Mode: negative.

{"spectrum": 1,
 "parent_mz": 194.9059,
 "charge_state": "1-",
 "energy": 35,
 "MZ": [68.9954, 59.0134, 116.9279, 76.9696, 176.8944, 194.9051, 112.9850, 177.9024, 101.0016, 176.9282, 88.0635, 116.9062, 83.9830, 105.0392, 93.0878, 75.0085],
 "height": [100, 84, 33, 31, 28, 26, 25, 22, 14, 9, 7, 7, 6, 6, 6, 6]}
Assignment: Mass differences fit H2O to 176.8944. Retention time: 7.1 min.

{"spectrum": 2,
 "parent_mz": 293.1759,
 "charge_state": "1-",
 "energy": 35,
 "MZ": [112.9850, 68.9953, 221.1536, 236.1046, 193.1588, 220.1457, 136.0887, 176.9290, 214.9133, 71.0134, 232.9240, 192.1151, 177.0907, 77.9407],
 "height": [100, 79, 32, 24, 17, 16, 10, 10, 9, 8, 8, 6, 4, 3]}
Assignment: Likely formula C17H26O4 ([M-H]-, ion C17H25O4-). Some main peaks are unassigned, so the spectrum may be mixed. Retention time: 7.0 min.

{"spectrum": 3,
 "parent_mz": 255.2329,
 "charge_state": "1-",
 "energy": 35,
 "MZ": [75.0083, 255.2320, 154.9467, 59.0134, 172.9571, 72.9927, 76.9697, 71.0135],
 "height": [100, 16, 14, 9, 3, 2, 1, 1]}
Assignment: Likely formula C16H32O2 ([M-H]-, ion C16H31O2-). Some main peaks are unassigned, so the spectrum may be mixed. Retention time: 7.2 min.

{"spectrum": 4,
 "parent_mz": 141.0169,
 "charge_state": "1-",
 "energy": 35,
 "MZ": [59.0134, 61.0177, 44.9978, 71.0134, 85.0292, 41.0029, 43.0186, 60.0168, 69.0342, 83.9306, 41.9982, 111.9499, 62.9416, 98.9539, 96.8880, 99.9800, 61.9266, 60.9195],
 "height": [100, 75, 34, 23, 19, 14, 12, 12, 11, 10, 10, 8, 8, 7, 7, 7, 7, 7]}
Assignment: Probably not a sample metabolite as such: salt cluster ion, C4H6O4Na-. Retention time: 7.2 min.

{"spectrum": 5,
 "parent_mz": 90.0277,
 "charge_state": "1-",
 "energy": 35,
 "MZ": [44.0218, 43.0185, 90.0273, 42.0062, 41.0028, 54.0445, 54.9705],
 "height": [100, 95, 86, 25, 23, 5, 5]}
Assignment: The ion is C3H5O3-. The selected precursor is its M+1 isotope peak. Retention time: 7.1 min.

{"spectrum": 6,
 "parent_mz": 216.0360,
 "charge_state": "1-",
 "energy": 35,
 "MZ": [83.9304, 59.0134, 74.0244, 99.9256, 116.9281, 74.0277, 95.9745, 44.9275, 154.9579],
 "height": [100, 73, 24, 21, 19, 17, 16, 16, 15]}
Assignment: Likely inorganic or metal-containing ion. Retention time: 7.1 min.

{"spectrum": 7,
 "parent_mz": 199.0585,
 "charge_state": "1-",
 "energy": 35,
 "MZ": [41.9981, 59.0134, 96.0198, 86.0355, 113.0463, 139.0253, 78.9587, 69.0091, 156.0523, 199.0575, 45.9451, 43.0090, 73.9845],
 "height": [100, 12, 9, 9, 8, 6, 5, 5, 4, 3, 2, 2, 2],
 "label": ["CNO-", "", "C3H2N3O-", "", "", "C4H3N4O2-", "", "C2HN2O-", "", "precursor", "", "", ""]}
Assignment: Best ion formula, uncertain: C5H7N6O3-. Retention time: 7.0 min.

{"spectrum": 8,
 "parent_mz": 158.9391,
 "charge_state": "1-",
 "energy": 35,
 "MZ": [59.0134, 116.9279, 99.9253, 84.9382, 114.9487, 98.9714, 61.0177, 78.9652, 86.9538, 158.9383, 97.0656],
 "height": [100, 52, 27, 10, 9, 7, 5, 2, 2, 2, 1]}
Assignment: Likely inorganic or metal-containing ion. A better scan would help confirm this. Retention time: 7.0 min.

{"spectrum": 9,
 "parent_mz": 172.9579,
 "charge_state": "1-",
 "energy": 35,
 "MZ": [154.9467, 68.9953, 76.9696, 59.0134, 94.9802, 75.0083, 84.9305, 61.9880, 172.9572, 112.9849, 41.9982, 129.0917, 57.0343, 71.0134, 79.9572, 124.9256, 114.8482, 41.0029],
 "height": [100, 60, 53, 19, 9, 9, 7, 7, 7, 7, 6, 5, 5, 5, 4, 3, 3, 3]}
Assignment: Likely inorganic or metal-containing ion. Retention time: 7.2 min.

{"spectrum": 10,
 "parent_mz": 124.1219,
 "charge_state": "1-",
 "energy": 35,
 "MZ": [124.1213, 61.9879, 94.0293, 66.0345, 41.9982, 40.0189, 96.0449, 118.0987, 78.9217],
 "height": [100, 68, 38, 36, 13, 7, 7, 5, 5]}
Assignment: Unassigned. Retention time: 7.1 min.

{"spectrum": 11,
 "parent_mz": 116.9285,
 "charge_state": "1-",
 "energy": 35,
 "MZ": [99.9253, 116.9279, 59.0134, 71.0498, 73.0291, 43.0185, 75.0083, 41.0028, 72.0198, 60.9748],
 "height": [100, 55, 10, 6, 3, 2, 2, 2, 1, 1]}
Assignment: No confident match or formula. Retention time: 7.1 min.

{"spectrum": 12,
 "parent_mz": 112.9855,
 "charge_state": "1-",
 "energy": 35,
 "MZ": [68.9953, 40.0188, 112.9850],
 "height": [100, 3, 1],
 "label": ["CF3-", "", "precursor"]}
Assignment: Tentatively Trifluoroacetic acid, O=C(O)C(F)(F)F or a related isomer (C2HF3O2, [M-H]-). Likely class: Carboxylic acids and derivatives. Retention time: 7.0 min.
Possible structures for C2HF3O2 [M-H]- (probability): Trifluoroacetic acid, O=C(O)C(F)(F)F, p=0.49; other, p=0.51

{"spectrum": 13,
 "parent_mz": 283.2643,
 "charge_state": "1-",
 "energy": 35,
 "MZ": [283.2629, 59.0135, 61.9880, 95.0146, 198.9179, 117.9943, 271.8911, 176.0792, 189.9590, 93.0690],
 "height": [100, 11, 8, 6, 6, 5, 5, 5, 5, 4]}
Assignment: The ion is C18H35O2-. Retention time: 7.1 min.

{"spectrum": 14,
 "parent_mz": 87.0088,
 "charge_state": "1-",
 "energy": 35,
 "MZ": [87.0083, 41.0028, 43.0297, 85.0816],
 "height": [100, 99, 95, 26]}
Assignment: The ion is C3H3O3-. Retention time: 7.1 min.

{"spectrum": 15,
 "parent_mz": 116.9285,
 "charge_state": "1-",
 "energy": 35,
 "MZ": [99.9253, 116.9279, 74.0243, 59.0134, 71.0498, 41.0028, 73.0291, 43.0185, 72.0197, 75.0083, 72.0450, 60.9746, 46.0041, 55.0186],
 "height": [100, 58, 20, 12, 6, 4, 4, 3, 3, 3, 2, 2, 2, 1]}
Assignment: Unassigned. Retention time: 7.1 min.

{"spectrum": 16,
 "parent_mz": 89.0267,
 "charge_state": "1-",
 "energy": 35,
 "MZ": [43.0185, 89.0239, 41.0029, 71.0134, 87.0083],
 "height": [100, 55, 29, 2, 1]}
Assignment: Best ion formula, uncertain: C2H3N2O2-. The selected precursor is its M+2 isotope peak. Retention time: 7.1 min.

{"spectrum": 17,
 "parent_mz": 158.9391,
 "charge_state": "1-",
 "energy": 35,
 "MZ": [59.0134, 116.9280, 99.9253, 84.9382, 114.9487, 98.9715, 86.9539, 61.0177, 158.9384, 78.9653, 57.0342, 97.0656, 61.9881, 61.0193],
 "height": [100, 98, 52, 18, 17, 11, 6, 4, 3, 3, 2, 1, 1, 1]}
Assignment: Likely inorganic or metal-containing ion. Retention time: 7.1 min.

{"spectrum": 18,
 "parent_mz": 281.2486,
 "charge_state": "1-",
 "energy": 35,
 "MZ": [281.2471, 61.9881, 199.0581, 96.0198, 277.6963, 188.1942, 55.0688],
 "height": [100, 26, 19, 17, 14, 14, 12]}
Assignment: Best ion formula, uncertain: C18H33O2-. Some main peaks are unassigned, so the spectrum may be mixed. Retention time: 7.1 min.

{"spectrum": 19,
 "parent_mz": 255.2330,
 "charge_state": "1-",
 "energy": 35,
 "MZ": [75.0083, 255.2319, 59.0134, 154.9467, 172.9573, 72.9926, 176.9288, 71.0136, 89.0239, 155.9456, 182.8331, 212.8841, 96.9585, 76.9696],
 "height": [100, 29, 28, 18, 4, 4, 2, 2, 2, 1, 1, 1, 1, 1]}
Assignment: Likely formula C16H32O2 ([M-H]-, ion C16H31O2-). Some main peaks are unassigned, so the spectrum may be mixed. Retention time: 7.1 min.

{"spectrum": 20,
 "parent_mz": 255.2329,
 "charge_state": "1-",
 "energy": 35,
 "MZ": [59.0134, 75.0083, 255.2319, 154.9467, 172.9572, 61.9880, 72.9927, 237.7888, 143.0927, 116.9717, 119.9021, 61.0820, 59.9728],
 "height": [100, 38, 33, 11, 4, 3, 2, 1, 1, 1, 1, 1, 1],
 "label": ["C2H3O2-", "", "precursor", "", "", "", "", "", "", "", "", "", ""]}
Assignment: Likely formula C16H32O2 ([M-H]-, ion C16H31O2-). Likely class: Fatty Acyls. Retention time: 7.0 min.

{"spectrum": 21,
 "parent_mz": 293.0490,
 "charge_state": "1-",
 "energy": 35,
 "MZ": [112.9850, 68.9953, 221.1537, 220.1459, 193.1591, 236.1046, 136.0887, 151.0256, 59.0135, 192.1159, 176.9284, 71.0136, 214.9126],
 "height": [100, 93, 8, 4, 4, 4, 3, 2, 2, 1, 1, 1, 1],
 "label": ["C2F3O2-", "CF3-", "", "", "", "", "", "", "", "", "", "", ""]}
Assignment: [M+HCOO]- of C7H11F3O6; best candidate, uncertain: O=C(OCC(O)C(O)C(O)CO)C(F)(F)F. Retention time: 7.1 min.
Possible structures for C7H11F3O6 [M+HCOO]- (probability): O=C(OCC(O)C(O)C(O)CO)C(F)(F)F, p=0.63; other, p=0.37

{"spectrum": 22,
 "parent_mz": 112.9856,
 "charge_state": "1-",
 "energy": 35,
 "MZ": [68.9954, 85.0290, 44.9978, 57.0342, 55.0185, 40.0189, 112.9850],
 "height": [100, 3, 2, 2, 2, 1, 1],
 "label": ["CF3-", "", "", "", "", "", "precursor"]}
Assignment: Tentatively Trifluoroacetic acid, O=C(O)C(F)(F)F or a related isomer (C2HF3O2, [M-H]-). Likely class: Carboxylic acids and derivatives. Retention time: 7.2 min.
Possible structures for C2HF3O2 [M-H]- (probability): Trifluoroacetic acid, O=C(O)C(F)(F)F, p=0.49; other, p=0.51

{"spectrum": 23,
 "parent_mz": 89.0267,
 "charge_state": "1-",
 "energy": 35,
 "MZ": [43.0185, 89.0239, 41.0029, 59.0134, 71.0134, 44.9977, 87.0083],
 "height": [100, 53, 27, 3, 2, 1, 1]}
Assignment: No annotation. Retention time: 7.2 min.

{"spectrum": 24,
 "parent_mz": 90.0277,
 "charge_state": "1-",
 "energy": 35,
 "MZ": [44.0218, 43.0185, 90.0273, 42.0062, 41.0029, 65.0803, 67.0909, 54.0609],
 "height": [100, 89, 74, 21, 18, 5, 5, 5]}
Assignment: The ion is C3H5O3-. The selected precursor is its M+1 isotope peak. Retention time: 7.1 min.

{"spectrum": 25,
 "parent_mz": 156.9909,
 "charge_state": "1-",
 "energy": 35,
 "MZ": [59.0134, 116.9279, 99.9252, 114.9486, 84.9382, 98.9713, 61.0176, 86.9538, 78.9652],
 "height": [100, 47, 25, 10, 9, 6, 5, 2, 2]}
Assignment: Mass differences fit H3PO4 to 59.0134. Small ions: 59.0134 C2H3O2-. Retention time: 7.0 min.

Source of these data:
Sample origin: Homo sapiens
Acquired on: Thermo Orbitrap Fusion Lumos Tribrid
This injection: time: day 28 after CAR T infusion; material: bone marrow serum; clinical group: leukemia, short-term responder to CD19 CAR T therapy; method: HILIC negative; treatment: CD19 CAR T cell therapy; outcome: Short term responders
Data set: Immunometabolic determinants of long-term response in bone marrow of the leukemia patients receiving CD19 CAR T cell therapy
